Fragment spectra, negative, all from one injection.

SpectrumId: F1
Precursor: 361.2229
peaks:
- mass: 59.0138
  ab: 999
  label: "C2H3O2-"
- mass: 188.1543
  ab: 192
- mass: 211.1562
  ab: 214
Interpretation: Best ion formula, uncertain: C18H33O7-. The spectrum may be mixed. Eluted at 1.6 min. CE 30.

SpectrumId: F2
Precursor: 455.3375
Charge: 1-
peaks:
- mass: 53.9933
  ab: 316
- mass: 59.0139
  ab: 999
  label: "C2H3O2-"
- mass: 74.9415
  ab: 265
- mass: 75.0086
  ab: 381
  label: "C2H3O3-"
- mass: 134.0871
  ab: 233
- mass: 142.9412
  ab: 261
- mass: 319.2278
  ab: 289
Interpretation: Best ion formula, uncertain: C26H47O6-. This scan alone may not settle the call. The spectrum may be mixed. Eluted at 1.6 min. CE 30.

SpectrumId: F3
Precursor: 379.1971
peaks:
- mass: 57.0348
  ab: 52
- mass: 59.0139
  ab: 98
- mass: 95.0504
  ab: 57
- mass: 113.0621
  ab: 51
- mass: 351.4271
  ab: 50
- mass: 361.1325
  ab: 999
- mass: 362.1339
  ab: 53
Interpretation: Composition C17H31O9-; not identified further. This ion alone may not settle the call. Much of the strong signal is not assigned to this ion. The spectrum may be mixed. Eluted at 1.6 min. CE 30.

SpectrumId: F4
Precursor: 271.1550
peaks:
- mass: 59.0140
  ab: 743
  label: "C2H3O2-"
- mass: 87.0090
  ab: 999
  label: "C3H3O3- (C11H20O2 lost)"
- mass: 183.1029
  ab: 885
  label: "C10H15O3- (C4H8O2 lost)"
- mass: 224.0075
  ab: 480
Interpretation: Best ion formula, uncertain: C14H23O5-. The spectrum may be mixed. Eluted at 1.6 min. CE 30.

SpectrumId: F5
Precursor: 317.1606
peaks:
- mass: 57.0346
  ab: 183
  label: "C3H5O-"
- mass: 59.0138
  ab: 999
  label: "C2H3O2-"
- mass: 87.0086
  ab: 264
  label: "C3H3O3-"
- mass: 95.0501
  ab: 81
  label: "C6H7O-"
- mass: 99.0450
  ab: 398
  label: "C5H7O2-"
- mass: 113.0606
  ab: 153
  label: "C6H9O2-"
- mass: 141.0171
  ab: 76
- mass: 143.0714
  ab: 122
  label: "C7H11O3- (C8H14O4 lost)"
- mass: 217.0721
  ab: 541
  label: "C9H13O6- (C6H12O lost)"
- mass: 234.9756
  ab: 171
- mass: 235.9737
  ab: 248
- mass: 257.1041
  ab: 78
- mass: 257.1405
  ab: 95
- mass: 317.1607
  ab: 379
  label: "precursor"
Interpretation: Best ion formula, uncertain: C15H25O7-. This scan alone may not settle the call. The spectrum may be mixed. Eluted at 1.6 min. CE 30.

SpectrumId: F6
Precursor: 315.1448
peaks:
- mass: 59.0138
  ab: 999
  label: "C2H3O2-"
- mass: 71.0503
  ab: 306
  label: "C4H7O-"
- mass: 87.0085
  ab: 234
  label: "C3H3O3-"
- mass: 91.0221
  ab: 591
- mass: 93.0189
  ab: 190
  label: "C2H5O4-"
- mass: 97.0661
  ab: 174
  label: "C6H9O-"
- mass: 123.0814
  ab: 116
  label: "C8H11O- (C7H12O6 lost)"
- mass: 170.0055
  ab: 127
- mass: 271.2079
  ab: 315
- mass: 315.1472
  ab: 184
  label: "precursor"
Interpretation: Best ion formula, uncertain: C15H23O7-. This scan alone may not settle the call. The spectrum may be mixed. Eluted at 1.6 min. CE 30.

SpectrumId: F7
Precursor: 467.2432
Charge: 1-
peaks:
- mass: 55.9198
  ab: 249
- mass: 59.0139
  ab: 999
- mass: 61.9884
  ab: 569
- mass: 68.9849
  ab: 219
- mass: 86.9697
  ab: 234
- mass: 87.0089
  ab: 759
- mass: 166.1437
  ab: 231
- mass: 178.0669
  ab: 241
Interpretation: No annotation. The spectrum may be mixed. Eluted at 1.6 min. CE 30.

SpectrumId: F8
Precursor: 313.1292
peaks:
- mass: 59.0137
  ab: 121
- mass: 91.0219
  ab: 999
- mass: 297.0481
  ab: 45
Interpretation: Best ion formula, uncertain: C15H21O7-. This scan alone may not settle the call. Much of the strong signal is not assigned to this ion. The spectrum may be mixed. Eluted at 1.6 min. CE 30.

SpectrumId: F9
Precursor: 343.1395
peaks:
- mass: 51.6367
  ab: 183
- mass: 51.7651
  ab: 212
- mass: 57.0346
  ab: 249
  label: "C3H5O-"
- mass: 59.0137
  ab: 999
  label: "C2H3O2-"
- mass: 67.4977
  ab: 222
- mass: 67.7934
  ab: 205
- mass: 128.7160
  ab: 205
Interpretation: Best ion formula, uncertain: C16H23O8-. This scan alone may not settle the call. The spectrum may be mixed. Eluted at 1.6 min. CE 30.

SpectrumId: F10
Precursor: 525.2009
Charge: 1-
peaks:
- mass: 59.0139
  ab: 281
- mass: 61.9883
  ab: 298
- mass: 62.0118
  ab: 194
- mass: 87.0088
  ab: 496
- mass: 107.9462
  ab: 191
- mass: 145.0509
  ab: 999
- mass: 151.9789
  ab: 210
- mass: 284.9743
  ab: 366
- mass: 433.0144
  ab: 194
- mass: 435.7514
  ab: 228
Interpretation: No annotation. The spectrum may be mixed. Eluted at 1.6 min. CE 30.

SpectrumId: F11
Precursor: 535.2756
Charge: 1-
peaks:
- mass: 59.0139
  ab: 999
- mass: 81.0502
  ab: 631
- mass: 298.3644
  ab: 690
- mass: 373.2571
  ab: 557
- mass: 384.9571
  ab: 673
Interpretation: Best ion formula, uncertain: C25H43O12-. This ion alone may not settle the call. Much of the strong signal is not assigned to this ion. Eluted at 1.6 min. CE 30.

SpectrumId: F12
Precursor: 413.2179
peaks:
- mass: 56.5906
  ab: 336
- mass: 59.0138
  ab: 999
  label: "C2H3O2-"
- mass: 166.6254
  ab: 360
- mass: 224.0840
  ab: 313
  label: "C15H12O2-•"
Interpretation: Best ion formula, uncertain: C21H33O8-. This scan alone may not settle the call. The spectrum may be mixed. Eluted at 1.6 min. CE 30.

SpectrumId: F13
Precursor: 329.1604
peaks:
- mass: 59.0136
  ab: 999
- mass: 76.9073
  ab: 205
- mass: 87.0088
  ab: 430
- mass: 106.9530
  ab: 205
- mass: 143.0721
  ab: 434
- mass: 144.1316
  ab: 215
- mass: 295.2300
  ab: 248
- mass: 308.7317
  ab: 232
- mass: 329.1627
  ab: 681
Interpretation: No confident match or formula. The spectrum may be mixed. Eluted at 1.7 min. CE 30.

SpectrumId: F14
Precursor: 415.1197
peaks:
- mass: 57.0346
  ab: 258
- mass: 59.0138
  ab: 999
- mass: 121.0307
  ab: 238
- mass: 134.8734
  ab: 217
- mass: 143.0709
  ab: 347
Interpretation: Formula candidates: C22H20FO7- 0.57. The first would be C22H21FO7 as [M-H]-. If C22H20FO7-: fragment formulas: 143.0709 C7H11O3-, 121.0307 C4H6FO3-, 59.0138 C2H3O2-, 57.0346 C3H5O-. The spectrum may be mixed. Eluted at 1.7 min. CE 30.

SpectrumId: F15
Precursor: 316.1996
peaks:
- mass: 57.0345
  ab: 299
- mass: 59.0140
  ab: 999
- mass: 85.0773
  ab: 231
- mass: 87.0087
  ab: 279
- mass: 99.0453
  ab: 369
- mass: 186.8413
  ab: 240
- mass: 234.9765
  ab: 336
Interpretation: C20H27O3-; most likely C20H28O3 as [M-H]-. No structure assigned. What was isolated is the M+1 isotope of that ion. The spectrum may be mixed. Eluted at 1.7 min. CE 30.

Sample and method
Species: Caenorhabditis elegans
Mass spectrometer: Thermo Orbitrap ID-X Tribrid
Genotype: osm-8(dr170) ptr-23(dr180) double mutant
Medium: NGM plates with OP50, 51 mM NaCl
Time: day 1 adult
Material: whole worms (day 1 adults)
Method: negative mode lipidomics, C18
Run details: sample source: C.Elegans tissue
Project: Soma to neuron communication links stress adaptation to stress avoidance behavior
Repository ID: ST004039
